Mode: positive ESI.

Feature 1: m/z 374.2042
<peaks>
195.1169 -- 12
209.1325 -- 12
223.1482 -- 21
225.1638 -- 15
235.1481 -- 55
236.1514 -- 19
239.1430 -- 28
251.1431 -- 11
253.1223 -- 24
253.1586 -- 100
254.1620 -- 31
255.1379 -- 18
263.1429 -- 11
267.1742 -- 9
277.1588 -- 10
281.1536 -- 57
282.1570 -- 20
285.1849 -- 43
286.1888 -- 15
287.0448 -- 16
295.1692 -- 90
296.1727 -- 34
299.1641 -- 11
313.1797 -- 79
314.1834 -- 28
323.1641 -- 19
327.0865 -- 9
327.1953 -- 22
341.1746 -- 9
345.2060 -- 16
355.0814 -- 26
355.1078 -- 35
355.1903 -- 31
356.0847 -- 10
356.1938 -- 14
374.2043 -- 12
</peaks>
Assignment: Tentative composition C22H29O5+. What was isolated is the M+1 isotope of that ion. Estimated probability 0.71. RT 36.9 min.

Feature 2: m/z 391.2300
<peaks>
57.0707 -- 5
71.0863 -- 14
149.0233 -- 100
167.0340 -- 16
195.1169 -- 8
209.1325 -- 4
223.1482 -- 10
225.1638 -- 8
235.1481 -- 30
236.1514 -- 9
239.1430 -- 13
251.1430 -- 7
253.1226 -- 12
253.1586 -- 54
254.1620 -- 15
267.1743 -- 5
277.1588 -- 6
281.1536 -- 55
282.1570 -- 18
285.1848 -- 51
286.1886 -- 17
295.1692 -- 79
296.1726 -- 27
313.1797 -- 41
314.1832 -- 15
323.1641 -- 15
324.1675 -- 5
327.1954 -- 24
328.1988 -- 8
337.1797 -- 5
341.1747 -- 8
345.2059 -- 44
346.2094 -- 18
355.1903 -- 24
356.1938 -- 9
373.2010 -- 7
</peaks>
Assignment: Low-mass fragments fit 71.0863 C5H11+. Tentative formulas, best first: C23H35O3S+ (score 0.15, explains 47%). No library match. RT 36.9 min.

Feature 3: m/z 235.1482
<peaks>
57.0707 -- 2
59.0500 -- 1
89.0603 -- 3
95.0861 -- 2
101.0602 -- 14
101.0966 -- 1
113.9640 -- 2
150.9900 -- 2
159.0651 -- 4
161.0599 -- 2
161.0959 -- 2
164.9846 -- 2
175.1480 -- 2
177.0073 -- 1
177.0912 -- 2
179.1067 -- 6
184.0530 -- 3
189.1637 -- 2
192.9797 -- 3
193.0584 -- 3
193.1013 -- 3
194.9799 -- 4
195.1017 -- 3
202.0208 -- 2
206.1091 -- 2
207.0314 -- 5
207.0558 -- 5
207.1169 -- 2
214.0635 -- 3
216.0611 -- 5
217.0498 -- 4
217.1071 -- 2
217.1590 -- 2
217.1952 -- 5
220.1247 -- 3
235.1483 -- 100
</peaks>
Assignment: Tentative composition C18H19+. Another ion of the same compound would help confirm this. RT 36.9 min.

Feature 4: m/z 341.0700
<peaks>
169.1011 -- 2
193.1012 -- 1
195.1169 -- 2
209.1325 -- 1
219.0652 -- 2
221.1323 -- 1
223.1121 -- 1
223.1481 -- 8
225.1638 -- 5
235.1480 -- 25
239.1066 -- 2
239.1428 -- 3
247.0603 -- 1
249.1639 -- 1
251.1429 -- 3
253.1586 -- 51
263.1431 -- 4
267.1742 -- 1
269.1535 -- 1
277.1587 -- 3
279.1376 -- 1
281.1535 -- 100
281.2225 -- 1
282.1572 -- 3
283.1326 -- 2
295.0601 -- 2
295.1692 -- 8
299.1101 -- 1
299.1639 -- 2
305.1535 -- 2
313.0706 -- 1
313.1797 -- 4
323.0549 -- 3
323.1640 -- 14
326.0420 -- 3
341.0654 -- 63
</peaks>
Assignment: Likely calcium adduct ion: CaC14H20NO4Cl+. Estimated probability 0.52. RT 37.0 min.

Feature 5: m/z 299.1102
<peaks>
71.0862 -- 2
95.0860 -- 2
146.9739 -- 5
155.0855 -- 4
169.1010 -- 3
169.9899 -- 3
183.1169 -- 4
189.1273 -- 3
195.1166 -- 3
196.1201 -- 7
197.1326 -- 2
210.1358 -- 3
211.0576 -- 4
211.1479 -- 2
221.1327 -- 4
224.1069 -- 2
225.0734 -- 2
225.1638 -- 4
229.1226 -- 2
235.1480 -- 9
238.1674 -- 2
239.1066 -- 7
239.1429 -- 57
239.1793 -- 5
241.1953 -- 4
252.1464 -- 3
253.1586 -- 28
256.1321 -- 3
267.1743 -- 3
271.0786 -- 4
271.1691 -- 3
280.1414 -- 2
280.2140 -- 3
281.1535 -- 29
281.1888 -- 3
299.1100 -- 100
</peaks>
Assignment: Likely calcium adduct ion: CaC12H23N2O2S+. Estimated probability 0.51. RT 37.0 min.

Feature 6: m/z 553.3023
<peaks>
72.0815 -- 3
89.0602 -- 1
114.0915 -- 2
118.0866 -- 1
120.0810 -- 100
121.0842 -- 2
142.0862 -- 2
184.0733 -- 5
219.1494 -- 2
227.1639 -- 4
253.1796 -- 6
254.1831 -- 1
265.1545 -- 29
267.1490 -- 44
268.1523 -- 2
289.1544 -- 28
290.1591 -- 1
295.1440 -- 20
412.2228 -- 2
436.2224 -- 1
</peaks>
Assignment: Tentative composition C30H41N4O6+. Estimated probability 0.51. RT 37.2 min.
Assigned peaks: 120.0810: C8H10N+ | 265.1545: C14H21N2O3+ | 267.1490: C17H19N2O+ | 289.1544: C16H21N2O3+ | 295.1440: C18H19N2O2+

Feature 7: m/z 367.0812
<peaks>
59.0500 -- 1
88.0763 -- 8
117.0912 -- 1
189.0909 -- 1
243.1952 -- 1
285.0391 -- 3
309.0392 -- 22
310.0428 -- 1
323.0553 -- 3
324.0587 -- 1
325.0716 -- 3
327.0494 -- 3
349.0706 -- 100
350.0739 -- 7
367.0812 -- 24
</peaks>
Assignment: Ion C20H15O7+, likely [M+H]+ of C20H14O7; structure open. Estimated probability 0.80. RT 37.3 min.
Ranked candidates for C20H14O7 [M+H]+: CC12CC=CC(O1)c1c(cc3c(c1O)C(=O)c1c(O)cc(O)cc1C3=O)O2, p=0.20 | other, p=0.80
Assigned peaks: 309.0392: C17H9O6+ (loss of C3H6O) | 349.0706: C20H13O6+ (loss of H2O) | 367.0812: C20H15O7+ precursor

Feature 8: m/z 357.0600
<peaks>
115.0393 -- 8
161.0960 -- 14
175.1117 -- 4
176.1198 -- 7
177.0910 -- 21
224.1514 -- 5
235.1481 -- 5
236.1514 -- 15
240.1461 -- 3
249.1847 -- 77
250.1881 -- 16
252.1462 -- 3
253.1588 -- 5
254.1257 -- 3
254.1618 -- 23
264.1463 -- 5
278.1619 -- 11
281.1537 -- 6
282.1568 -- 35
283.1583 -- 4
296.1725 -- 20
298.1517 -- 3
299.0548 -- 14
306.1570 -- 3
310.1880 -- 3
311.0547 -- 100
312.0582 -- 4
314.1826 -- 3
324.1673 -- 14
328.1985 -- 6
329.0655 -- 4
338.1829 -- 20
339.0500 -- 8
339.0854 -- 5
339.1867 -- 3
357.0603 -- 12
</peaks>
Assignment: Losses from the precursor: CH2O2 to 311.0547. Low-mass fragments fit 115.0393 C5H7O3+. No formula scored well. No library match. RT 37.3 min.

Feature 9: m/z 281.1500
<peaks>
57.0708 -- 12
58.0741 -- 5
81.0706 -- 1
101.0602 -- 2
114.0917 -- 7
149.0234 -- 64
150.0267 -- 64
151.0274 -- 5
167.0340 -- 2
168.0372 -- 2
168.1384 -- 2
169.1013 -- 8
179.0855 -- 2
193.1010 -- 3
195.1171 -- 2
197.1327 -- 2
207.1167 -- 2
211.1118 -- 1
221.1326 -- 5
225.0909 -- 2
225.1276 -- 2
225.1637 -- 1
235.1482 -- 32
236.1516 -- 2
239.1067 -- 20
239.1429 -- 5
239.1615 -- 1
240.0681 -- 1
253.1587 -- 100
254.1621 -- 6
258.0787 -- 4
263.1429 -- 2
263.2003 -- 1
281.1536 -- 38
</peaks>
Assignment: Low-mass fragments fit 169.1013 C13H13+, 114.0917 C6H12NO+, 57.0708 C4H9+. No formula scored well. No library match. RT 37.4 min.

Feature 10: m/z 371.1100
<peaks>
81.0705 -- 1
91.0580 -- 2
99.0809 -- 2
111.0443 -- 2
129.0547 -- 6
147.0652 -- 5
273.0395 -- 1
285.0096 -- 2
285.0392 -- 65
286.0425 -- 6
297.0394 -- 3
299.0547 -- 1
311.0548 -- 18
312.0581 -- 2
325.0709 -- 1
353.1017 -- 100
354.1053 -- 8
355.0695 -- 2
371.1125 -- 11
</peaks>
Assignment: Tentative composition C18H20NaO7+. Another ion of the same compound would help confirm this. Estimated probability 0.84. RT 37.5 min.
Assigned peaks: 129.0547: C6H9O3+ | 147.0652: C6H11O4+ | 311.0548: C15H12NaO6+ (loss of C3H8O) | 353.1017: C18H18NaO6+ (loss of H2O) | 371.1125: C18H20NaO7+ precursor

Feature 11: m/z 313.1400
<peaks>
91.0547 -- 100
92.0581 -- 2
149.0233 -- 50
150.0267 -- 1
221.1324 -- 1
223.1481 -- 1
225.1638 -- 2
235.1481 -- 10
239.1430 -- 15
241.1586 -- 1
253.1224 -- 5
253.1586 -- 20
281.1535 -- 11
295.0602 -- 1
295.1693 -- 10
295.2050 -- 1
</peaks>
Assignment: Low-mass fragments fit 91.0547 C7H7+. Often a marker: 91.0547 (benzyl or tropylium); isomers are possible. Tentative formulas, best first: C14H21N2O6+ (score 0.12, explains 39%). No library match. RT 37.5 min.

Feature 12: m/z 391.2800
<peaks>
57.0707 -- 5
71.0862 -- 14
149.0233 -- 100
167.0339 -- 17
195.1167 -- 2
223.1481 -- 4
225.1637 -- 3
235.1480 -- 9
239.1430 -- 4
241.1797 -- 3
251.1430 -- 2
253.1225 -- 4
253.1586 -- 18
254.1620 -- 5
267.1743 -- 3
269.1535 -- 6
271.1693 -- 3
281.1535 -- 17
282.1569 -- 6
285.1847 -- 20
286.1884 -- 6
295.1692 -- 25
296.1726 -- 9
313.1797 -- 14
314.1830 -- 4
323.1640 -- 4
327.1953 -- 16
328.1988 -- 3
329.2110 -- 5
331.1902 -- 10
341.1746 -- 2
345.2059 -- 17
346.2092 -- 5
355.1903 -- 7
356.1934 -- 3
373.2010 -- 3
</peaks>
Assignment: Low-mass fragments fit 71.0862 C5H11+, 57.0707 C4H9+. No formula scored well. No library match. RT 37.6 min.

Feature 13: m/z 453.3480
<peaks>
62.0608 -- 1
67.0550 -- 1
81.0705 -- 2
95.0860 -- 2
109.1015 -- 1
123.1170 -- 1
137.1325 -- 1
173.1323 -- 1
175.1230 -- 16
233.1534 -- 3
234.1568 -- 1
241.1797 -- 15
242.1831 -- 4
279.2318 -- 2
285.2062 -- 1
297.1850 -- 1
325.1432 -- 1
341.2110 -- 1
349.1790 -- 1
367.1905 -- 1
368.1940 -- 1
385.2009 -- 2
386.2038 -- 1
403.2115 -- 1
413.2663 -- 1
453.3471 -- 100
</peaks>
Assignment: Low-mass fragments fit 123.1170 C9H15+, 109.1015 C8H13+, 95.0860 C7H11+, 81.0705 C6H9+. No formula scored well. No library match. RT 37.6 min.

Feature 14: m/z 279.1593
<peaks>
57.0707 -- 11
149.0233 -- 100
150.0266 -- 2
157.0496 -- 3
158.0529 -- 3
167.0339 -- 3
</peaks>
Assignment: Ion C16H23O4+, likely [M+H]+ of C16H22O4; structure open. Likely class: Benzene and substituted derivatives. Estimated probability 1.00. RT 37.7 min.
Ranked candidates for C16H22O4 [M+H]+: Dibutyl phthalate, CCCCOC(=O)c1ccccc1C(=O)OCCCC, p=0.30 | Diisobutyl phthalate, CC(C)COC(=O)c1ccccc1C(=O)OCC(C)C, p=0.11 | other, p=0.59
Assigned peaks: 57.0707: C4H9+ | 149.0233: C8H5O3+

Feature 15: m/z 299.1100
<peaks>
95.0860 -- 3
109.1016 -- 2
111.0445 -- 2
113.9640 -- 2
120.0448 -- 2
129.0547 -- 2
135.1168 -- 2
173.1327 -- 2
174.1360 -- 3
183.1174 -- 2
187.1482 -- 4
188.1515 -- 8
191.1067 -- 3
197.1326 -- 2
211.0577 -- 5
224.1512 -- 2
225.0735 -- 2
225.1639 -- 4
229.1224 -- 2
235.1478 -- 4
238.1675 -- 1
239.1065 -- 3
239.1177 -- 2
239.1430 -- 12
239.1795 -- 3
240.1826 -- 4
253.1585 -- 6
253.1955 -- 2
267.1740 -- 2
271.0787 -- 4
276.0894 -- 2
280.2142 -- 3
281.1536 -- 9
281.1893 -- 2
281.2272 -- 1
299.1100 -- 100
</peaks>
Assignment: Losses from the precursor: C2H4 to 271.0787. Low-mass fragments fit 173.1327 C13H17+, 135.1168 C10H15+, 111.0445 C6H7O2+, 109.1016 C8H13+, 95.0860 C7H11+. No formula scored well. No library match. RT 37.7 min.

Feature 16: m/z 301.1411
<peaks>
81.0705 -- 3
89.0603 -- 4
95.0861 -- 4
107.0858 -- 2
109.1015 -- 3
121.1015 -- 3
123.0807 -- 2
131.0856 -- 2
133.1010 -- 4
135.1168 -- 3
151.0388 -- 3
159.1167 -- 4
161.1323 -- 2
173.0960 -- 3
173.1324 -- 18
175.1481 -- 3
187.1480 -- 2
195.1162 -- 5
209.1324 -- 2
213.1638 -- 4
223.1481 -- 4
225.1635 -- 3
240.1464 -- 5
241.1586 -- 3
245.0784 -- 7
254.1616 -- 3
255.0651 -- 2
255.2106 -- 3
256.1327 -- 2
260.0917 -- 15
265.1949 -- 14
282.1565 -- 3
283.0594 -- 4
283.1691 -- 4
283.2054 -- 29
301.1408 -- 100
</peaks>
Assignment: Tentative composition C16H22NaO4+. RT 37.8 min.

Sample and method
Organism: Aspergillus nidulans
Acquired on: Q Exactive
Preparation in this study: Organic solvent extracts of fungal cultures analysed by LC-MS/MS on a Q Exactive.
Genotype: wild type
Strain: FGSC A4
Extract: organic solvent extract
Dataset: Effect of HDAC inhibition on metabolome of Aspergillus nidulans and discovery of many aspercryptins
